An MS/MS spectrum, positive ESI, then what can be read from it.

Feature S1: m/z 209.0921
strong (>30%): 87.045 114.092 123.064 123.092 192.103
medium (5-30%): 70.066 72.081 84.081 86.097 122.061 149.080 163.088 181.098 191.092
Tentative composition C10H13N2O3+. This scan alone may not settle the call. Energy setting: 30.
Peak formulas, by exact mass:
  70.066 C4H8N+ (C6H5NO3 lost)
  72.081 C4H10N+ (C6H3NO3 lost)
  84.081 C5H10N+ (C5H3NO3 lost)
  87.045 C4H7O2+ (C6H6N2O lost)
  122.061 C7H8NO+ (C3H5NO2 lost)
  123.092 C7H11N2+ (C3H2O3 lost)
  163.088 C9H11N2O+ (CH2O2 lost)
  181.098 C9H13N2O2+ (CO lost)

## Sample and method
MS platform: Thermo Orbitrap Exploris 480
Study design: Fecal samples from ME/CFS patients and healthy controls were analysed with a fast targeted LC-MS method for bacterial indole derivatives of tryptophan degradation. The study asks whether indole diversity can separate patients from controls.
Material: feces
Clinical group: healthy control
Extract: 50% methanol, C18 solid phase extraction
This injection: sample source: Fecal sample; condition: Control
Project: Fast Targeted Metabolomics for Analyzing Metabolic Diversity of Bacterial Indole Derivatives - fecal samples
